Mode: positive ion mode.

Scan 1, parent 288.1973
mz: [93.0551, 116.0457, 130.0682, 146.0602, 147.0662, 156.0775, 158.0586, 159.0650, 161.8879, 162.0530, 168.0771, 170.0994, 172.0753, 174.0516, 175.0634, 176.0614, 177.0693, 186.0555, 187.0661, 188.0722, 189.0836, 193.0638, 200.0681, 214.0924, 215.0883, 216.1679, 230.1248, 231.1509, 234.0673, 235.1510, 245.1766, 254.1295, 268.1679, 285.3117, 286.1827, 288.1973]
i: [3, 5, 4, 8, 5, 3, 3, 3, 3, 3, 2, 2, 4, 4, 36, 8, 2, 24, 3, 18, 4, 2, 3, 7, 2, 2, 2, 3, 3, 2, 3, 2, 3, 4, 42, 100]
The ion is C18H26NO2+. tR 6.6 min.

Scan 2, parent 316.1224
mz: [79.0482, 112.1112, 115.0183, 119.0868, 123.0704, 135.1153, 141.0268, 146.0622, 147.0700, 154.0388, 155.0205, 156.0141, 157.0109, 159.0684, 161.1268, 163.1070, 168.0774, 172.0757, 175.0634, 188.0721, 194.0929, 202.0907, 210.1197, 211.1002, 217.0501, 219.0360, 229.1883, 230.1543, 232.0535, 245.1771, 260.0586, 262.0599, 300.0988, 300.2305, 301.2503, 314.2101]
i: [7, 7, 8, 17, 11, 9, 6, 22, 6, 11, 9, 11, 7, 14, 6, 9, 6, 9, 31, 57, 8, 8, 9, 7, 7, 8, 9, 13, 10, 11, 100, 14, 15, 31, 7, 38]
[M+H]+ of C17H18ClN3O; best candidate, uncertain: Bumetrizole, Cc1cc(-n2nc3ccc(Cl)cc3n2)c(O)c(C(C)(C)C)c1. tR 7.0 min.
Structure candidates for C17H18ClN3O [M+H]+, most likely first: Bumetrizole, Cc1cc(-n2nc3ccc(Cl)cc3n2)c(O)c(C(C)(C)C)c1: 58%; other: 42%

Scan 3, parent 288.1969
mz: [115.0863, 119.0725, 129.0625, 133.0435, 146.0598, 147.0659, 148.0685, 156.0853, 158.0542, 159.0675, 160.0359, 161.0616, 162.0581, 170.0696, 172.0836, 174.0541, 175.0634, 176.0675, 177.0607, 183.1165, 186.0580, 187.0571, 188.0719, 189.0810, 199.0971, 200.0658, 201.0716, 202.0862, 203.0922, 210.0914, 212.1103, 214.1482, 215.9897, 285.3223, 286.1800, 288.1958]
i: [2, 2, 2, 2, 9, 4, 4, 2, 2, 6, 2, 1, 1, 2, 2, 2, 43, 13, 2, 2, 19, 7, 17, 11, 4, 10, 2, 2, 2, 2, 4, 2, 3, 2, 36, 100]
The ion is C18H26NO2+. tR 7.0 min.

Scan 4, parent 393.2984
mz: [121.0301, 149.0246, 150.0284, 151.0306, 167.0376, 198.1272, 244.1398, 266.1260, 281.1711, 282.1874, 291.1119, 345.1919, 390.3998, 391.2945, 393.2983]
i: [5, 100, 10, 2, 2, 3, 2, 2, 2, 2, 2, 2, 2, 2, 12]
C22H42NaO4+; most likely C22H42O4 as [M+Na]+. No structure assigned. tR 7.1 min.

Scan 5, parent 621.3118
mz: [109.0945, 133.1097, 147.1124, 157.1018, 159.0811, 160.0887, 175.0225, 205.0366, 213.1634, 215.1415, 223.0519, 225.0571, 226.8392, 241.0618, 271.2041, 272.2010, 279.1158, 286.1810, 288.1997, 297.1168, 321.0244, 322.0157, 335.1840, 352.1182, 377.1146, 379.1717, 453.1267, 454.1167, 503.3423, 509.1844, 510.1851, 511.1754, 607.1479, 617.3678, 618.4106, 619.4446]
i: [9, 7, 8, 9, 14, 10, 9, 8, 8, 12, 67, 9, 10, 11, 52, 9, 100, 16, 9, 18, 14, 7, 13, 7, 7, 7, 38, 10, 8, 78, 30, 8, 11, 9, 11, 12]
C33H51O7P2+; most likely C33H50O7P2 as [M+H]+. No structure assigned. This scan alone may not settle the call. tR 7.2 min.
Structure candidates for C33H50O7P2 [M+H]+, most likely first: CC(C)(C)c1ccc(OP2OCC3(CO2)COP(=O)(Oc2ccc(C(C)(C)C)cc2C(C)(C)C)OC3)c(C(C)(C)C)c1: 10%; other: 90%

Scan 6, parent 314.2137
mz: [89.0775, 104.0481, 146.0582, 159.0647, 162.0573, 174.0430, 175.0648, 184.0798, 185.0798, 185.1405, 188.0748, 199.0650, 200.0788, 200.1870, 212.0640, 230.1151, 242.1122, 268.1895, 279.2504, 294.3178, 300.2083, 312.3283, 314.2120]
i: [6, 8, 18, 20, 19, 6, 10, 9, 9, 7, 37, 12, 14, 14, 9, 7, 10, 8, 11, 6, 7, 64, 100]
Tentative composition C20H28NO2+. This scan alone may not settle the call. Some main peaks are unassigned, so the spectrum may be mixed. tR 7.2 min.

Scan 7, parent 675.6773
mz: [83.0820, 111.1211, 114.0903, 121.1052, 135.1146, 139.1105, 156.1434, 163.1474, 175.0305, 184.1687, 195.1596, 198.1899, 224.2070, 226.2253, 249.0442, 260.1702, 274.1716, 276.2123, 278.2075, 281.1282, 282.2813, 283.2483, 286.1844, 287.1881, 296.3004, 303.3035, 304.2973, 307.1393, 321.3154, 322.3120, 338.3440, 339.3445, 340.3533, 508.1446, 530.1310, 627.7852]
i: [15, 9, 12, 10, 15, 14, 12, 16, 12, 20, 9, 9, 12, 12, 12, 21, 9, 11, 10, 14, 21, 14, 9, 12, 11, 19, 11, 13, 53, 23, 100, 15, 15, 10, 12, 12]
The ion is C44H87N2O2+. This scan alone may not settle the call. tR 7.3 min.

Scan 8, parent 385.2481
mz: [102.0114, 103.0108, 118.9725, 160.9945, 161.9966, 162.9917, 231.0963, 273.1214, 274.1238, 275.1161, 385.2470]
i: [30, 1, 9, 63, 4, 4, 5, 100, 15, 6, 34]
C19H37N4S2+; most likely C19H36N4S2 as [M+H]+. No structure assigned. tR 7.3 min.
Structure candidates for C19H36N4S2 [M+H]+, most likely first: 6-(dioctylamino)-1H-1,3,5-triazine-2,4-dithione, CCCCCCCCN(CCCCCCCC)c1nc(=S)[nH]c(=S)[nH]1: 10%; 6-[bis(2-ethylhexyl)amino]-1H-1,3,5-triazine-2,4-dithione, CCCCC(CC)CN(CC(CC)CCCC)c1nc(=S)[nH]c(=S)[nH]1: 6%; other: 84%

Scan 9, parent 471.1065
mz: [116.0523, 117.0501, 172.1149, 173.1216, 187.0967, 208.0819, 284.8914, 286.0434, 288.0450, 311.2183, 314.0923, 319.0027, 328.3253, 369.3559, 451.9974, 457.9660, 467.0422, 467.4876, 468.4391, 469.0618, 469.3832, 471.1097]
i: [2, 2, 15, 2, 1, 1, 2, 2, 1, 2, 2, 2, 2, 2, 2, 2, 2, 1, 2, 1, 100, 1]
Tentative composition C26H16N4NaO4+. This ion alone may not settle the call. Some main peaks are unassigned, so the spectrum may be mixed. tR 7.3 min.

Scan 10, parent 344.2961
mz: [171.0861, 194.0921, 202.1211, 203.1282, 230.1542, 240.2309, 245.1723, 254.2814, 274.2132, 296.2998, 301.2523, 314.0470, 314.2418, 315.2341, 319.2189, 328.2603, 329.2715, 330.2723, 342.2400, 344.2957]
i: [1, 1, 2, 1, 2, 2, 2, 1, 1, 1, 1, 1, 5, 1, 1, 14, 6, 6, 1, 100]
Tentative composition C23H38NO+. tR 7.4 min.

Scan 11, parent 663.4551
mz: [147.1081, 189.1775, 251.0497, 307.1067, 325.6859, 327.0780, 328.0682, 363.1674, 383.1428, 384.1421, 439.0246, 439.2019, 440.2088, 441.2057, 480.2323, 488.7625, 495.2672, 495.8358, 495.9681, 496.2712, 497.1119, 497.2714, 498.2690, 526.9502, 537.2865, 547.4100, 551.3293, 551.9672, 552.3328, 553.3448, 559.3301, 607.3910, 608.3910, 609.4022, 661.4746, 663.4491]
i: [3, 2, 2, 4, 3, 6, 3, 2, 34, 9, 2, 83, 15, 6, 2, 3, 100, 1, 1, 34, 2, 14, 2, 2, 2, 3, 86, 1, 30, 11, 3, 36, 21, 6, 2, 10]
Likely Tris(2,4-di-tert-butylphenyl)phosphate, CC(C)(C)c1ccc(OP(=O)(Oc2ccc(C(C)(C)C)cc2C(C)(C)C)Oc2ccc(C(C)(C)C)cc2C(C)(C)C)c(C(C)(C)C)c1 (C42H63O4P, [M+H]+). tR 7.5 min.
Structure candidates for C42H63O4P [M+H]+, most likely first: Tris(2,4-di-tert-butylphenyl)phosphate, CC(C)(C)c1ccc(OP(=O)(Oc2ccc(C(C)(C)C)cc2C(C)(C)C)Oc2ccc(C(C)(C)C)cc2C(C)(C)C)c(C(C)(C)C)c1: 83%; other: 17%

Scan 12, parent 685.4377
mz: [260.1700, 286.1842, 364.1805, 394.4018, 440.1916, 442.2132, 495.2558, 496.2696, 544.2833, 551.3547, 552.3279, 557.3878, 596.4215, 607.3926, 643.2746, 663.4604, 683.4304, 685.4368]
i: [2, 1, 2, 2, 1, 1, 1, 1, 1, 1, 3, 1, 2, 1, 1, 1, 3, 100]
Tentative composition C42H63NaO4P+. This ion alone may not settle the call. tR 7.6 min.

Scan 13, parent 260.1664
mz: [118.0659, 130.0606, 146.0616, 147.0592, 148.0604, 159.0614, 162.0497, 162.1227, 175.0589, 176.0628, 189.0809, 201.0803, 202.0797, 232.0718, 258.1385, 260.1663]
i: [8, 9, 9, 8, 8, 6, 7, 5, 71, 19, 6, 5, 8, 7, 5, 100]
Reads as calcium adduct ion (CaC15H26N+). tR 7.7 min.

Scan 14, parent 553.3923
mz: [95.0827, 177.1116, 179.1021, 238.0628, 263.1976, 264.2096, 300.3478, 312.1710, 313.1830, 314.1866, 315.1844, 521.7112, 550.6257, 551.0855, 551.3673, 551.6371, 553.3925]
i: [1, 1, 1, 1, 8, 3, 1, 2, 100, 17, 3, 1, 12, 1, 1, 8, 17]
Tentative composition C30H58NaO5S+. tR 7.8 min.
Structure candidates for C30H58O5S [M+Na]+, most likely first: Didodecyl 3,3'-sulphinylbispropionate, CCCCCCCCCCCCOC(=O)CC[S+]([O-])CCC(=O)OCCCCCCCCCCCC: 37%; other: 63%

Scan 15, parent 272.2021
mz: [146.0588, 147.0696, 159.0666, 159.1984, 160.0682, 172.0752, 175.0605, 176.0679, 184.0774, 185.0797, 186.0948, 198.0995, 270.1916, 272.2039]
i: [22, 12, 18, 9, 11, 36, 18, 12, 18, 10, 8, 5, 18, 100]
C18H26NO+; most likely C18H25NO as [M+H]+. No structure assigned. tR 7.8 min.

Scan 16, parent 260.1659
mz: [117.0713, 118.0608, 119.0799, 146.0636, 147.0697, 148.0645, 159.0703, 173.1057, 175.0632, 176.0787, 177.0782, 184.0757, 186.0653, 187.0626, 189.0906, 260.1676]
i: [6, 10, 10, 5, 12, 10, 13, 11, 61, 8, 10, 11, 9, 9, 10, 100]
[M+H]+ of C16H21NO2; best candidate, uncertain: 2-heptyl-3-hydroxy-4(1H)-Quinolone, CCCCCCCc1nc2ccccc2c(O)c1O. tR 8.1 min.
Structure candidates for C16H21NO2 [M+H]+, most likely first: 2-heptyl-3-hydroxy-4(1H)-Quinolone, CCCCCCCc1nc2ccccc2c(O)c1O: 52%; other: 48%

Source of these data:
Species: Pseudomonas aeruginosa
Acquired on: microTOF LC
Extract: ethyl acetate/methanol
Strain: PA14
Genotype: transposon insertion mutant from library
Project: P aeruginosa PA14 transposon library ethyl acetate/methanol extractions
